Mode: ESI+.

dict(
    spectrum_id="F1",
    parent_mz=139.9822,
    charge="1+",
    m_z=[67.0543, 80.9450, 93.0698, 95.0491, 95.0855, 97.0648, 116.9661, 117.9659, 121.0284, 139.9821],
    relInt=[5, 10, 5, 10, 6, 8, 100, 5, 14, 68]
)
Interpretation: Formula: undetermined. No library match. Eluted at 1.4 min.

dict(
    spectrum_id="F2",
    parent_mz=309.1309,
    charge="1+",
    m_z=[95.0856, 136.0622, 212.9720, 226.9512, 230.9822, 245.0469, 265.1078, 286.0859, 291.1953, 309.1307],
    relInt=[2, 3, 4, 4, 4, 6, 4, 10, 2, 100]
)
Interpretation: Best ion formula, uncertain: C14H22NaO6+. This scan alone may not settle the call. Eluted at 1.3 min.

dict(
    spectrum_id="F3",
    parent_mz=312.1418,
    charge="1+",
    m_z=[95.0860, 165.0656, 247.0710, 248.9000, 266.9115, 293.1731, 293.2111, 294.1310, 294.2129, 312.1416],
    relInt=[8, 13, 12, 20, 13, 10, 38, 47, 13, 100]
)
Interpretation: Best ion formula, uncertain: C13H23NNaO6+. This ion alone may not settle the call. Eluted at 1.4 min.

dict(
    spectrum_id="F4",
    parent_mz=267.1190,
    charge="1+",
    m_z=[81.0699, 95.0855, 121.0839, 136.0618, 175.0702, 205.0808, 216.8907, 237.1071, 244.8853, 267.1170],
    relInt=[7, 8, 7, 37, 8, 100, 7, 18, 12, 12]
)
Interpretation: Fragments with one fitting formula: 136.0618 C5H6N5+, 95.0855 C7H11+, 81.0699 C6H9+. Commonly read as 136.0618 (protonated adenine), though other structures fit. Formula: undetermined. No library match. Eluted at 1.4 min.

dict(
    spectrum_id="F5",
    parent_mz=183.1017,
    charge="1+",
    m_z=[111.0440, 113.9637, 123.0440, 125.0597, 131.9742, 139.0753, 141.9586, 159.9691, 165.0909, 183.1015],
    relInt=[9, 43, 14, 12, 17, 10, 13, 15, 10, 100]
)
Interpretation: Ion C10H15O3+, likely [M+H]+ of C10H14O3; structure open. Eluted at 1.3 min.

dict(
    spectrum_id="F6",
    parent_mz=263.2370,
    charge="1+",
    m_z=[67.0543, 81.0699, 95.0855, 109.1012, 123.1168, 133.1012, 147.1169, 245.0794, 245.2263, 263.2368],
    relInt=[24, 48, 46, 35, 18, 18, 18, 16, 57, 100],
    assignment=["C5H7+", "C6H9+", "C7H11+", "C8H13+", "C9H15+", "C10H13+", "C11H15+", "", "C18H29+", "precursor"]
)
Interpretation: Ion formula C18H31O+; adduct and structure open. Class: Fatty Acyls. Confidence 1.00. Eluted at 1.4 min.

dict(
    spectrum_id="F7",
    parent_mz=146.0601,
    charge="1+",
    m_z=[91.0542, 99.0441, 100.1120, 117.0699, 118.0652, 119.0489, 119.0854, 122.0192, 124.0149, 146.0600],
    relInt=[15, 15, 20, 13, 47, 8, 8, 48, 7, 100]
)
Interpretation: Best ion formula, uncertain: C9H8NO+. Eluted at 1.4 min.

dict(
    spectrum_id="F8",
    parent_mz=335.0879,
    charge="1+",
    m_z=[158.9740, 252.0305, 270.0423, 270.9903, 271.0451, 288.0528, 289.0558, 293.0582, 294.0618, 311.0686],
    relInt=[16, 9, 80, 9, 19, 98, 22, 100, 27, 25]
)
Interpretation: Probably not a sample metabolite as such: calcium adduct ion, CaC11H21NO8+. Confidence 0.54. Eluted at 1.3 min.

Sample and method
Sample origin: Alternaria
Acquired on: Q Exactive
This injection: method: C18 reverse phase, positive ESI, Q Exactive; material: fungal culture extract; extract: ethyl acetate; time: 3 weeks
Dataset: Chemical and Genetic Fungal Diversity
Tags: LCMS, ALTERNARIA
